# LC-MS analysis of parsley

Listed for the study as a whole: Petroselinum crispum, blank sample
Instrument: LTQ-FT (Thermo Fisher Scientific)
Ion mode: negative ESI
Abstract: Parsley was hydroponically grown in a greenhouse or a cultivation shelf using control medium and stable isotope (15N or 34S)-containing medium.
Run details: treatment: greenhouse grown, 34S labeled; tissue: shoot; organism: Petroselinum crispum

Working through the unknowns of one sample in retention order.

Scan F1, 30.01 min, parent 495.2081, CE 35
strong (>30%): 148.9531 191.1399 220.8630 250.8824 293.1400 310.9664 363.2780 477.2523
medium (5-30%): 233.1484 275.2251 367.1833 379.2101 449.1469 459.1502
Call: Best ion formula, uncertain: C21H35O13-. This ion alone may not settle the call. Much of the strong signal is not assigned to this ion.

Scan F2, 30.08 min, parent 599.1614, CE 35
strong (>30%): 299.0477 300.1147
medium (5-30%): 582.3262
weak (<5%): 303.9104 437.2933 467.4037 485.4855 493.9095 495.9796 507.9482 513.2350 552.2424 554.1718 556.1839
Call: Composition C26H31O16-; not identified further. This scan alone may not settle the call.

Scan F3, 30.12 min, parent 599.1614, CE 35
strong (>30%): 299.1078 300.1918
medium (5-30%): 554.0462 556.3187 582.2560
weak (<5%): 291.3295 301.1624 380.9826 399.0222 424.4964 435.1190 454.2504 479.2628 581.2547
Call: Composition C26H31O16-; not identified further. This scan alone may not settle the call.

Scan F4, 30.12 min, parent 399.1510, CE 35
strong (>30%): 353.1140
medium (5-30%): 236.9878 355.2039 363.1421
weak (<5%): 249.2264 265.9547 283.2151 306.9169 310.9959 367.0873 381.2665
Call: Composition C15H27O12-; not identified further. This scan alone may not settle the call. Much of the strong signal is not assigned to this ion.

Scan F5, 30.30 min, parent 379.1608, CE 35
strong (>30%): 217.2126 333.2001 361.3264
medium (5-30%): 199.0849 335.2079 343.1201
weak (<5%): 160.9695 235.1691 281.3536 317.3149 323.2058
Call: Composition C16H27O10-; not identified further. This scan alone may not settle the call. Much of the strong signal is not assigned to this ion.

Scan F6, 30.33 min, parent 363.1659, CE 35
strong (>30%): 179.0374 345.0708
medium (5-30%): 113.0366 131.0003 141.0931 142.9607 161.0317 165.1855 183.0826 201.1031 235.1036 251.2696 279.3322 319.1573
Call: Best ion formula, uncertain: C16H27O9-. This ion alone may not settle the call. Much of the strong signal is not assigned to this ion.

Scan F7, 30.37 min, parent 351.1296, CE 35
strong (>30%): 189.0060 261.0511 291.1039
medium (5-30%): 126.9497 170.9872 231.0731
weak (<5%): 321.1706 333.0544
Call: Best ion formula, uncertain: C14H23O10-. Much of the strong signal is not assigned to this ion.

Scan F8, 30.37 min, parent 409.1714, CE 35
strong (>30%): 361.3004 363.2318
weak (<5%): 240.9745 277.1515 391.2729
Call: Best ion formula, uncertain: C17H29O11-. This scan alone may not settle the call. Much of the strong signal is not assigned to this ion.

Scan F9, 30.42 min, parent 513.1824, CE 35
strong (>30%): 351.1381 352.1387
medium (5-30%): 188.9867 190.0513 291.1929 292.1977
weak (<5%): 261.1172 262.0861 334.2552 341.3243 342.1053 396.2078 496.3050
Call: Formula candidates: C28H28F3N2O2S- (88% of fragment height). The first would be C28H29F3N2O2S as [M-H]-. Under C28H28F3N2O2S-: peaks explained: 352.1387 C21H22NO2S-, 262.0861 C15H11F3N-.

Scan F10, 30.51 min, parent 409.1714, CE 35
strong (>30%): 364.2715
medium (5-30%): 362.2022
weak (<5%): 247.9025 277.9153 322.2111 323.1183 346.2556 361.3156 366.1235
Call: Best ion formula, uncertain: C17H29O11-. This scan alone may not settle the call. Much of the strong signal is not assigned to this ion.

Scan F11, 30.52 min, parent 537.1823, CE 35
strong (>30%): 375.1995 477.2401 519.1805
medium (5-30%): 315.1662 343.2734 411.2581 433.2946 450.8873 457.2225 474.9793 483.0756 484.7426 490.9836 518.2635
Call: Best ion formula, uncertain: C22H33O15-. Much of the strong signal is not assigned to this ion.

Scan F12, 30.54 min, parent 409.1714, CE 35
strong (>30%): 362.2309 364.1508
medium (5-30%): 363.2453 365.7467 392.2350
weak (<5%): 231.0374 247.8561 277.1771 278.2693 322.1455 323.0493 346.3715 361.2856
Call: Best ion formula, uncertain: C17H29O11-. This scan alone may not settle the call. Much of the strong signal is not assigned to this ion.

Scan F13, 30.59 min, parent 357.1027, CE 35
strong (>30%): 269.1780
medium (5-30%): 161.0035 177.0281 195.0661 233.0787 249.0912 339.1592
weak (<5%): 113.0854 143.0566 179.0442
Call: Best ion formula, uncertain: C17H17N4O3S-. Much of the strong signal is not assigned to this ion.

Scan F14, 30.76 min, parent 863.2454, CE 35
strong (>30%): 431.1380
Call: Best ion formula, uncertain: C36H47O24-. This scan alone may not settle the call.

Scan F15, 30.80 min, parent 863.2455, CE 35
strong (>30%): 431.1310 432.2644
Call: Best ion formula, uncertain: C36H47O24-. This scan alone may not settle the call.

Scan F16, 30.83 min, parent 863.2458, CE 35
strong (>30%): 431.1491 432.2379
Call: Best ion formula, uncertain: C36H47O24-. This scan alone may not settle the call. (p = 0.71).
Annotated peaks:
431.1491 C26H23O6-
432.2379 C21H36O9-•

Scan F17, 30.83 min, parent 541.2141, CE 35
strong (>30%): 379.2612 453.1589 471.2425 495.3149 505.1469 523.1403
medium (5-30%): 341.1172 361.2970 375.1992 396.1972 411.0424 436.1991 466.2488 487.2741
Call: Best ion formula, uncertain: C22H37O15-. This scan alone may not settle the call. Much of the strong signal is not assigned to this ion.

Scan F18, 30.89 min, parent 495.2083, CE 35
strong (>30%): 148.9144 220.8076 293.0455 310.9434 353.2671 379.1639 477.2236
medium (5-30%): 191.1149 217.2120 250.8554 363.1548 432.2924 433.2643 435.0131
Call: Best ion formula, uncertain: C21H35O13-. This ion alone may not settle the call. Much of the strong signal is not assigned to this ion.

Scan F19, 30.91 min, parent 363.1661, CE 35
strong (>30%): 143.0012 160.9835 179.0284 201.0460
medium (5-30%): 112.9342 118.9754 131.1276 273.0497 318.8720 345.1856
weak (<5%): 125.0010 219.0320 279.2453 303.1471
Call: Best ion formula, uncertain: C16H27O9-. This ion alone may not settle the call. Much of the strong signal is not assigned to this ion.

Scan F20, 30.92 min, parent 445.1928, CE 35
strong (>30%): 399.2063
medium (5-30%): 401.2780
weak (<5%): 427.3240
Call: Formula candidates: C25H28F3N2S- (62% of fragment height). The first would be C25H29F3N2S as [M-H]-.

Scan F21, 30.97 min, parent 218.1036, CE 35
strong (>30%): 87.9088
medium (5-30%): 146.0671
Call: Best ion formula, uncertain: C9H16NO5-. This scan alone may not settle the call. Much of the strong signal is not assigned to this ion.

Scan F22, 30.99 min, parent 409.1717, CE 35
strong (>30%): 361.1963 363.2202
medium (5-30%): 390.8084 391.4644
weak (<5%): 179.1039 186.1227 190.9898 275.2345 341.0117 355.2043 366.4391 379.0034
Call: Best ion formula, uncertain: C17H29O11-. This scan alone may not settle the call. Much of the strong signal is not assigned to this ion.

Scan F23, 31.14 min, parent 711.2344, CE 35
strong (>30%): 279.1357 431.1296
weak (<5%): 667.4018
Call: Formula candidates: C42H35N2O9- (83% of fragment height).

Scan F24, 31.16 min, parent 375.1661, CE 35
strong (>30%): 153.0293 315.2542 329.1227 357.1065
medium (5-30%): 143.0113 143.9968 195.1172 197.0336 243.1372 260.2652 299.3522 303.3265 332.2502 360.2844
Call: Best ion formula, uncertain: C17H27O9-. This scan alone may not settle the call. Much of the strong signal is not assigned to this ion.

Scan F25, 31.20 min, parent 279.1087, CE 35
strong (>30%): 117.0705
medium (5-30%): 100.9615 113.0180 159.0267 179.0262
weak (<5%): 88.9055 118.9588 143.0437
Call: Formula candidates: C11H19O8- (32% of fragment height). The first would be C11H20O8 as [M-H]-.

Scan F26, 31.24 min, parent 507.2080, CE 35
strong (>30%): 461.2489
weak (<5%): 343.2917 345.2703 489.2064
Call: Best ion formula, uncertain: C22H35O13-. This scan alone may not settle the call. Much of the strong signal is not assigned to this ion.

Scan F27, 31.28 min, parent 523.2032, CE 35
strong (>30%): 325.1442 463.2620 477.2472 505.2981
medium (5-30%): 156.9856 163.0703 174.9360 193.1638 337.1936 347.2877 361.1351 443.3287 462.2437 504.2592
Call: Best ion formula, uncertain: C22H35O14-. This scan alone may not settle the call. Much of the strong signal is not assigned to this ion.

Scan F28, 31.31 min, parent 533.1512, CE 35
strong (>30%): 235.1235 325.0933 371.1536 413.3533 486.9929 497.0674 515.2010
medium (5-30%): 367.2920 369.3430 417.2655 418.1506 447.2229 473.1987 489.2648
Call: Best ion formula, uncertain: C22H29O15-. Much of the strong signal is not assigned to this ion.

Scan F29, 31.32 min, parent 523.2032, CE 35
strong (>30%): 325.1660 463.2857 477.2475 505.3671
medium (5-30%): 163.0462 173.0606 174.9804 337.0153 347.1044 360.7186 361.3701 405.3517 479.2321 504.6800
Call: Best ion formula, uncertain: C22H35O14-. This scan alone may not settle the call. Much of the strong signal is not assigned to this ion.
